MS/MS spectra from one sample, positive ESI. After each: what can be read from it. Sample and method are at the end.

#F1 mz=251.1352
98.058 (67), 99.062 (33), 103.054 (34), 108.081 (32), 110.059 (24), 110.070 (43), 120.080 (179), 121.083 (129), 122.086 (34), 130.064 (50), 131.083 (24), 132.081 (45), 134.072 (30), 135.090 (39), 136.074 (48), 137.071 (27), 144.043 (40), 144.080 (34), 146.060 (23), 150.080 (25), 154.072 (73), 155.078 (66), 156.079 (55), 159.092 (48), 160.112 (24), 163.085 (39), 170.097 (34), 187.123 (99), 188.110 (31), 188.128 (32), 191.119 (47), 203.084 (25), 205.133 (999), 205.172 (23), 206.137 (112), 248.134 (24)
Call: Candidate ion formulas, none certain: C13H19N2O3+, score 0.42. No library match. Retention 288 s.

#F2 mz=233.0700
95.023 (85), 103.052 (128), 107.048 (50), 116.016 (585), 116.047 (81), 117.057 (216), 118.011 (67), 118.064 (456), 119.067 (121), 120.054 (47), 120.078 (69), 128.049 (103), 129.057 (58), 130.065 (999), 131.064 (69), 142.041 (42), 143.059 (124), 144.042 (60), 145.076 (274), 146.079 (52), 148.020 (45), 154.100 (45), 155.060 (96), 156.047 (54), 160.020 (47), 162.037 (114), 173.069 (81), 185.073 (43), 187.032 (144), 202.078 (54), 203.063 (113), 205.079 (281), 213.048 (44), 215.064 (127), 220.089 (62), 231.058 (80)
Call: Candidate ion formulas, none certain: C12H13N2OS+, score 0.16. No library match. Retention 337 s.

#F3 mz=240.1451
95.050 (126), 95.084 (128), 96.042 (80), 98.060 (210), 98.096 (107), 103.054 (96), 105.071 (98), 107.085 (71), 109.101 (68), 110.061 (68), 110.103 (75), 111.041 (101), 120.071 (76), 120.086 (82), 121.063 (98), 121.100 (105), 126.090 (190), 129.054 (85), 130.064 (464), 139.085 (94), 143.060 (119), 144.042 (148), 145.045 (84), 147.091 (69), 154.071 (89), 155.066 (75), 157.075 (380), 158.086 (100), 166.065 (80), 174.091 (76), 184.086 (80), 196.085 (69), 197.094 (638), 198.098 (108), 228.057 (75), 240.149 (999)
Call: Low-mass fragments fit 109.101 C8H13+, 98.096 C6H12N+, 95.050 C6H7O+. Formula: undetermined. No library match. Retention 334 s.

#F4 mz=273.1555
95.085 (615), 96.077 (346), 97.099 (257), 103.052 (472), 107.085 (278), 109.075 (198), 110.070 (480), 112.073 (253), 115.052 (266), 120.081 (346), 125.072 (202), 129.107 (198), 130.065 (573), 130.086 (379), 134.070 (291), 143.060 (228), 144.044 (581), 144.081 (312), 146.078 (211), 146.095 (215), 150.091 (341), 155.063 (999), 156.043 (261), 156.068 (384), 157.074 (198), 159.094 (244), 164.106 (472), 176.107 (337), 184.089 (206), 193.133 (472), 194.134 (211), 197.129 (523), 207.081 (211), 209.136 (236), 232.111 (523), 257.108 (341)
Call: Low-mass fragments fit 125.072 C6H9N2O+. Formula: undetermined. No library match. Retention 346 s.

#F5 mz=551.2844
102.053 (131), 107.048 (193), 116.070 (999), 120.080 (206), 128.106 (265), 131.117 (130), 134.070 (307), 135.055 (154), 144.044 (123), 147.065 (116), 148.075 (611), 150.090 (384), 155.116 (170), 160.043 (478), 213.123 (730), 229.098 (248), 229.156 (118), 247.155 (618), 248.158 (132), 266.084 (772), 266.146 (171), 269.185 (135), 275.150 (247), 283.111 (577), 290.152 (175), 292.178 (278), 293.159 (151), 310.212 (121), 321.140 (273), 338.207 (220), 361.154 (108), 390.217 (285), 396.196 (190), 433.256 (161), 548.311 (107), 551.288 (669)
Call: Low-mass fragments fit 116.070 C5H10NO2+, 102.053 C4H8NO2+. Candidate ion formulas, none certain: C33H40N2NaO4+, score 0.41. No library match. Retention 338 s.

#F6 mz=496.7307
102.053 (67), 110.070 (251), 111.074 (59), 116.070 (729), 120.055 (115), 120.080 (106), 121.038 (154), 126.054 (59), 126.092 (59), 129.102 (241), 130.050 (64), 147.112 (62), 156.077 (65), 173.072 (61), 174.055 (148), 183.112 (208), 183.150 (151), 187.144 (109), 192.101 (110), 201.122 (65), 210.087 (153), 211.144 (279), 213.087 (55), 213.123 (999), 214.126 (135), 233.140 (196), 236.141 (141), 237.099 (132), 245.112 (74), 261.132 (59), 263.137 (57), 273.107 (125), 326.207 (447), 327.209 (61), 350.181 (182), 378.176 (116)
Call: Low-mass fragments fit 116.070 C5H10NO2+, 102.053 C4H8NO2+. Formula: undetermined. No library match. Retention 270 s.

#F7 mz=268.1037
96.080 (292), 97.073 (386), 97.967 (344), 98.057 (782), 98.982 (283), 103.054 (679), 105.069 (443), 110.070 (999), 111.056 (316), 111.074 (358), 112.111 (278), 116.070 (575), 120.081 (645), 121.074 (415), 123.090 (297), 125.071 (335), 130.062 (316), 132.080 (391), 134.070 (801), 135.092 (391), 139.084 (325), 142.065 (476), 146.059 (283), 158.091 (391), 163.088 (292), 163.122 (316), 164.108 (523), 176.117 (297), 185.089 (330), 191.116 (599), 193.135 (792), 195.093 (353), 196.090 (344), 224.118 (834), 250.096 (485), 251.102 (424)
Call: Best ion formula, uncertain: C15H14N3O2+. This scan alone may not settle the call. Retention 219 s.

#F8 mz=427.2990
98.095 (70, C6H12N+), 99.091 (190, C5H11N2+), 102.054 (71, C4H8NO2+), 112.109 (112), 114.053 (74, C5H8NO2+), 116.070 (999, C5H10NO2+), 120.079 (344, C8H10N+), 128.107 (144, C7H14NO+), 130.064 (222, C9H8N+), 130.086 (146, C6H12NO2+), 136.074 (71, C8H10NO+), 141.101 (78, C7H13N2O+), 146.061 (90, C9H8NO+), 147.112 (71, C6H15N2O2+), 154.157 (131, C10H20N+), 155.079 (92, C7H11N2O2+), 155.116 (120, C8H15N2O+), 156.101 (78, C8H14NO2+), 160.077 (82), 171.092 (69, C11H11N2+), 173.128 (204, C8H17N2O2+), 183.113 (156, C9H15N2O2+), 184.075 (92, C12H10NO+), 188.071 (72, C11H10NO2+), 197.128 (406, C10H17N2O2+), 197.163 (115, C11H21N2O+), 211.107 (73, C10H15N2O3+), 211.184 (73), 213.124 (94), 225.159 (84, C12H21N2O2+), 231.169 (79, C11H23N2O3+ (loss of C9H16N4O)), 266.097 (109), 281.106 (75), 367.276 (73, C18H35N6O2+ (loss of C2H4O2)), 409.294 (250, C20H37N6O3+ (loss of H2O)), 427.299 (86, precursor)
Call: C20H39N6O4+; most likely C20H38N6O4 as [M+H]+. No structure assigned. Class: Carboxylic acids and derivatives. This scan alone may not settle the call. (p = 0.92). Retention 330 s.
Chance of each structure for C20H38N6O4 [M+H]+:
  0.08 leupeptin, CC(=O)NC(CC(C)C)C(=O)NC(CC(C)C)C(=O)NC(C=O)CCCNC(=N)N
  0.03 CCC(C)C(NC(=O)C(CC(C)C)NC(C)=O)C(=O)NC1CCCN(C(=N)N)C1O
  0.89 something else

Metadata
Organism: Photorhabdus or Xenorhabdus
MS platform: impact
Study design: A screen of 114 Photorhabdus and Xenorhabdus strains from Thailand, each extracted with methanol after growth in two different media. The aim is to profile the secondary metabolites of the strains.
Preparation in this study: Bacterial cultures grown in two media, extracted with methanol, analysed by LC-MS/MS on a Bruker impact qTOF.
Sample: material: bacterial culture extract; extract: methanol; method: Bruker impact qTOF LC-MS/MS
Project: PhotoXeno Thai screen
MassIVE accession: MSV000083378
